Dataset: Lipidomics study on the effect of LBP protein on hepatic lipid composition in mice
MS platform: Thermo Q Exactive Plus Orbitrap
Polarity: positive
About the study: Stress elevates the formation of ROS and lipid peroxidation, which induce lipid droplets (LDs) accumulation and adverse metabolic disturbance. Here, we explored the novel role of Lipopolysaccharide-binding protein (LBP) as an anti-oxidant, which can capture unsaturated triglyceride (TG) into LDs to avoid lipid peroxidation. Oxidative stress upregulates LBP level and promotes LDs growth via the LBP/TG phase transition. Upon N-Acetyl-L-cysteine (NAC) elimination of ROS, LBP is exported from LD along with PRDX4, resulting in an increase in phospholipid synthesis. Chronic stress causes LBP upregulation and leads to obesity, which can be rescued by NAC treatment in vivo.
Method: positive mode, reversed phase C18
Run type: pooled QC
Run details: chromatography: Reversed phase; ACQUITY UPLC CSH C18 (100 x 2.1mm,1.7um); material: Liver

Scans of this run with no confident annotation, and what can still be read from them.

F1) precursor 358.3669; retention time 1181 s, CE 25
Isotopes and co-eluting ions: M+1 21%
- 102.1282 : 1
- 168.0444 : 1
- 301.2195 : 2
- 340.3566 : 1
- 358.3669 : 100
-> Composition C22H48NO2+; not identified further.

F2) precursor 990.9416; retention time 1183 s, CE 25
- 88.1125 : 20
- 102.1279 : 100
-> Small ions: 102.1279 C6H16N+, 88.1125 C5H14N+.

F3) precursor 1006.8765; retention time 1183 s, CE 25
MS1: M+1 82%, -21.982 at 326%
- 88.1123 : 4 = C5H14N+
- 102.1279 : 100 = C6H16N+
-> Tentative composition C63H117NNaO6+. Another ion of the same compound would help confirm this. Estimated probability 0.81.

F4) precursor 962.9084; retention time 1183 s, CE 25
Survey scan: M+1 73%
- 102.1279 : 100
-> Tentative composition C61H120NO6+. Estimated probability 0.85.

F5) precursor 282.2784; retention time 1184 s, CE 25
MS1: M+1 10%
- 81.0704 : 13 = C6H9+
- 83.0860 : 19 = C6H11+
- 95.0858 : 15 = C7H11+
- 97.1015 : 21 = C7H13+
- 100.0760 : 8 = C5H10NO+
- 109.1013 : 9 = C8H13+
- 111.1170 : 12 = C8H15+
- 114.0914 : 10 = C6H12NO+
- 121.1014 : 10 = C9H13+
- 135.1165 : 12 = C10H15+
- 149.1321 : 11 = C11H17+
- 247.2414 : 33 = C18H31+
- 265.2520 : 28 = C18H33O+
- 282.2784 : 100 = precursor
-> A weak lead: FA 18:1 amide, C18H35NO, [M+H]+. Estimated probability 0.64.

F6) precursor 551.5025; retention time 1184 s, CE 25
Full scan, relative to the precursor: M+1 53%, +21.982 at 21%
- 81.0703 : 11 = C6H9+
- 83.0860 : 12 = C6H11+
- 85.1016 : 13 = C6H13+
- 95.0859 : 19 = C7H11+
- 97.1014 : 9 = C7H13+
- 109.1012 : 13 = C8H13+
- 111.1167 : 3 = C8H15+
- 123.1167 : 8 = C9H15+
- 137.1321 : 4 = C10H17+
- 239.2363 : 13 = C16H31O+
- 383.1398 : 4
- 439.2026 : 11
- 495.2648 : 23
- 551.5023 : 100 = precursor
-> Composition C35H67O4+; not identified further. Likely class: Glycerolipids. Estimated probability 1.00.

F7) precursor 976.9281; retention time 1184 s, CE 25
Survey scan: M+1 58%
- 81.0703 : 7 = C6H9+
- 88.1125 : 100
- 95.0859 : 5 = C7H11+
- 102.1279 : 44
- 109.1011 : 5 = C8H13+
- 301.2149 : 6
- 631.5711 : 9
-> Tentative composition C62H122NO6+. The call may need more than this one scan. Estimated probability 0.64.

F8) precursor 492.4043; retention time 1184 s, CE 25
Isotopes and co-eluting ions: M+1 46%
- 102.1280 : 100 = C6H16N+
- 115.9556 : 6
- 292.2501 : 7
- 336.9662 : 8
-> Tentative composition C30H54NO4+. Estimated probability 0.88.

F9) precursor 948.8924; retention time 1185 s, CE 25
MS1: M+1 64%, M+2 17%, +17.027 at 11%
- 81.0703 : 7 = C6H9+
- 88.1124 : 100
- 95.0858 : 7 = C7H11+
- 109.1012 : 5 = C8H13+
- 121.1011 : 4 = C9H13+
- 339.2880 : 4
- 601.5173 : 15
- 602.5224 : 5
- 603.5328 : 35
- 649.5175 : 19
- 651.5323 : 11
-> Tentative composition C60H118NO6+. A better scan would help confirm this. Estimated probability 0.77.

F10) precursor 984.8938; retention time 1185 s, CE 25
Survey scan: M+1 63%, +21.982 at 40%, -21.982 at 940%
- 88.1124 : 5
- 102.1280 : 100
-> Tentative composition C63H118NO6+. Estimated probability 0.86.

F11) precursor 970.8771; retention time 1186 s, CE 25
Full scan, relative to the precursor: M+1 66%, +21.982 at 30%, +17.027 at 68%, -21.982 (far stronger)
- 81.0704 : 8 = C6H9+
- 88.1125 : 100 = C5H14N+
- 91.0545 : 5 = C7H7+
- 93.0701 : 5 = C7H9+
- 95.0859 : 7 = C7H11+
- 102.1280 : 14 = C6H16N+
- 105.0701 : 5 = C8H9+
- 119.0855 : 4 = C9H11+
- 121.1011 : 5 = C9H13+
- 133.1013 : 5 = C10H13+
- 623.5015 : 5
- 625.5186 : 17
- 649.5198 : 8
- 885.7692 : 5
-> Tentative composition C60H117NNaO6+. Another ion of the same compound would help confirm this. Estimated probability 0.69.

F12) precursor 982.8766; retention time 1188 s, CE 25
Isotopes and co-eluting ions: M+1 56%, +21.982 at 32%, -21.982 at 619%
- 102.1279 : 100 = C6H16N+
- 122.0813 : 6 = C4H12NO3+
-> Tentative composition C61H117NNaO6+. Another ion of the same compound would help confirm this. Estimated probability 0.68.

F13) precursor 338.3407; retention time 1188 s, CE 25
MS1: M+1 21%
- 81.0705 : 17 = C6H9+
- 83.0858 : 23 = C6H11+
- 88.1124 : 24 = C5H14N+
- 95.0858 : 18 = C7H11+
- 97.1017 : 27 = C7H13+
- 100.0758 : 10 = C5H10NO+
- 109.1010 : 14 = C8H13+
- 111.1168 : 11 = C8H15+
- 121.1010 : 11 = C9H13+
- 135.1166 : 20 = C10H15+
- 149.1321 : 14 = C11H17+
- 303.3036 : 31
- 321.3142 : 32
- 338.3408 : 100 = precursor
-> Composition C22H44NO+; not identified further. Likely class: Fatty Acyls. Estimated probability 1.00.

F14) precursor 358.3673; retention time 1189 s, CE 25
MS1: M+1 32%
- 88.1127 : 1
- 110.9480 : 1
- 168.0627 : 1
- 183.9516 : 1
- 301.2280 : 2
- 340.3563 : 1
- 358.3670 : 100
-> Composition C22H48NO2+; not identified further.

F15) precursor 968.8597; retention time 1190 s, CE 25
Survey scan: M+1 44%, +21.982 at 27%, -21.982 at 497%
- 81.0702 : 8 = C6H9+
- 88.1124 : 100 = C5H14N+
- 91.0546 : 9 = C7H7+
- 93.0698 : 5 = C7H9+
- 95.0859 : 10 = C7H11+
- 102.1277 : 8 = C6H16N+
- 105.0700 : 6 = C8H9+
- 107.0855 : 5 = C8H11+
- 119.0853 : 5 = C9H11+
- 121.1011 : 6 = C9H13+
- 131.0854 : 5 = C10H11+
- 133.1007 : 5 = C10H13+
- 623.5035 : 31
- 883.7673 : 29
-> Tentative composition C60H115NNaO6+. Another ion of the same compound would help confirm this. Estimated probability 0.62.

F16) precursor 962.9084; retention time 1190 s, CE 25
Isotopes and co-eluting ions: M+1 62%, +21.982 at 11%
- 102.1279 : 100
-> Tentative composition C61H120NO6+. Estimated probability 0.85.

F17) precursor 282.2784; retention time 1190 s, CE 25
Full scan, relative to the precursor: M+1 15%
- 81.0703 : 13 = C6H9+
- 83.0859 : 20 = C6H11+
- 95.0858 : 14 = C7H11+
- 97.1014 : 23 = C7H13+
- 109.1014 : 10 = C8H13+
- 111.1169 : 15 = C8H15+
- 114.0913 : 13 = C6H12NO+
- 121.1010 : 9 = C9H13+
- 128.1069 : 9 = C7H14NO+
- 135.1167 : 12 = C10H15+
- 149.1323 : 12 = C11H17+
- 247.2415 : 32 = C18H31+
- 265.2521 : 25 = C18H33O+
- 282.2782 : 100 = precursor
-> A weak lead: FA 18:1 amide, C18H35NO, [M+H]+. Estimated probability 0.63.

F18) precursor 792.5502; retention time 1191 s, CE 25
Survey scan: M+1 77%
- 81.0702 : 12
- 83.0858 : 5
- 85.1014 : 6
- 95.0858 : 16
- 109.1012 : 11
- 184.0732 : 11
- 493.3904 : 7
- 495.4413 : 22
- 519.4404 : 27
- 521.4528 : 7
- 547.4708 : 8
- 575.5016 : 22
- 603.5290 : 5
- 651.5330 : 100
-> Tentative composition C45H79NO8P+.

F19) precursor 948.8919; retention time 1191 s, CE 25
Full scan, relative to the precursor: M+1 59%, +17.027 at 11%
- 81.0703 : 4 = C6H9+
- 88.1124 : 100
- 95.0858 : 4 = C7H11+
- 601.5182 : 5
- 603.5330 : 12
- 649.5178 : 5
-> Tentative composition C60H118NO6+. A better scan would help confirm this. Estimated probability 0.88.

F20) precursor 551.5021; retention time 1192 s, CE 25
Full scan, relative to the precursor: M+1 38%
- 81.0703 : 14 = C6H9+
- 83.0859 : 11 = C6H11+
- 85.1015 : 14 = C6H13+
- 95.0857 : 21 = C7H11+
- 97.1012 : 7 = C7H13+
- 109.1012 : 13 = C8H13+
- 123.1167 : 10 = C9H15+
- 137.1320 : 4 = C10H17+
- 239.2360 : 10
- 301.2432 : 3
- 383.1394 : 4
- 439.2031 : 12
- 495.2647 : 21
- 551.5020 : 100 = precursor
-> Composition C35H67O4+; not identified further. Likely class: Glycerolipids. Estimated probability 0.98.

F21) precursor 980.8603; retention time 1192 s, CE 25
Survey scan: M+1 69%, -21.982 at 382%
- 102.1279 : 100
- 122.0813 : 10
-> Tentative composition C63H114NO6+. Estimated probability 0.81.

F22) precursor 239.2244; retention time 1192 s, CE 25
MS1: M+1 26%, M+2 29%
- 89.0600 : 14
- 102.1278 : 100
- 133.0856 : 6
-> Small ions: 102.1278 C6H16N+.

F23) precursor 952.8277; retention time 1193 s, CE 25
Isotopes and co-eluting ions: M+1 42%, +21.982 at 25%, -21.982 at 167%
- 81.0702 : 49 = C6H9+
- 83.0860 : 26 = C6H11+
- 88.1124 : 71
- 95.0858 : 60 = C7H11+
- 102.1281 : 53
- 109.1010 : 37 = C8H13+
- 121.1011 : 29 = C9H13+
- 603.5294 : 58
- 605.5438 : 52
- 607.5640 : 40
- 651.5361 : 45 = C43H71O4+
- 653.5477 : 100
- 679.5604 : 26
- 884.7725 : 69 = C56H102NO6+
-> Tentative composition C61H110NO6+. Likely class: Glycerolipids. Estimated probability 0.88.

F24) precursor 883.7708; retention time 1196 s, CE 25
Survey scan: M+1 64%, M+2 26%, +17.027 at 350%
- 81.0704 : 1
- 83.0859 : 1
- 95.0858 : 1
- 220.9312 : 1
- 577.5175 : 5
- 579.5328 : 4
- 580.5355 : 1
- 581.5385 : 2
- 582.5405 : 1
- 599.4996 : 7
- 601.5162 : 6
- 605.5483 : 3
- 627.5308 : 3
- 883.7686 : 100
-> Small ions: 95.0858 C7H11+, 83.0859 C6H11+, 81.0704 C6H9+.

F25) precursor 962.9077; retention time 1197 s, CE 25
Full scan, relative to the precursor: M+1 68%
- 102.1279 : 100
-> Tentative composition C61H120NO6+. Estimated probability 0.85.

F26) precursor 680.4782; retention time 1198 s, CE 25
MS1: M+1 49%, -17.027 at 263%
- 88.1125 : 6
- 301.2428 : 8
- 330.9312 : 4
- 439.1991 : 12
- 495.2653 : 96 = C30H40O4P+
- 551.3280 : 100 = C34H48O4P+
- 598.0703 : 5
- 603.9237 : 5
- 607.3903 : 93 = C38H56O4P+
- 663.4520 : 63 = C42H64O4P+
-> [M+NH4]+ of C42H63O4P; probably Tris(2,4-di-tert-butylphenyl)phosphate, CC(C)(C)c1ccc(OP(=O)(Oc2ccc(C(C)(C)C)cc2C(C)(C)C)Oc2ccc(C(C)(C)C)cc2C(C)(C)C)c(C(C)(C)C)c1 or a near isomer. Likely class: Organic phosphoric acids and derivatives. Estimated probability 0.76.
Candidates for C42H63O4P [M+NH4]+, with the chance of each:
Tris(2,4-di-tert-butylphenyl)phosphate, CC(C)(C)c1ccc(OP(=O)(Oc2ccc(C(C)(C)C)cc2C(C)(C)C)Oc2ccc(C(C)(C)C)cc2C(C)(C)C)c(C(C)(C)C)c1: 36%
tris(3,5-ditert-butylphenyl) phosphate, CC(C)(C)c1cc(OP(=O)(Oc2cc(C(C)(C)C)cc(C(C)(C)C)c2)Oc2cc(C(C)(C)C)cc(C(C)(C)C)c2)cc(C(C)(C)C)c1: 4%
other: 60%

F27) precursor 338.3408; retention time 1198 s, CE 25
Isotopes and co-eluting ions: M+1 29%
- 81.0703 : 17 = C6H9+
- 83.0860 : 28 = C6H11+
- 88.1124 : 32 = C5H14N+
- 95.0857 : 21 = C7H11+
- 97.1015 : 27 = C7H13+
- 109.1014 : 18 = C8H13+
- 111.1172 : 17 = C8H15+
- 121.1015 : 12 = C9H13+
- 135.1170 : 17 = C10H15+
- 149.1328 : 15 = C11H17+
- 301.2237 : 11
- 303.3036 : 26
- 321.3150 : 31 = C22H41O+
- 338.3405 : 100 = precursor
-> Likely formula C22H43NO ([M+H]+, ion C22H44NO+). Likely class: Fatty Acyls. Estimated probability 0.95.

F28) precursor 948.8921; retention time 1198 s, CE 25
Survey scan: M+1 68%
- 88.1124 : 100
- 95.0857 : 4 = C7H11+
- 601.5182 : 5
- 603.5326 : 12
- 649.5170 : 6
- 651.5324 : 4
-> Composition C60H118NO6+; not identified further. A better scan would help confirm this. Estimated probability 0.94.

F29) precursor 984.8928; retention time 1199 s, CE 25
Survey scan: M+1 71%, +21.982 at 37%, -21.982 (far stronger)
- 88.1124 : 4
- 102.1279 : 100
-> Tentative composition C63H118NO6+. Estimated probability 0.86.
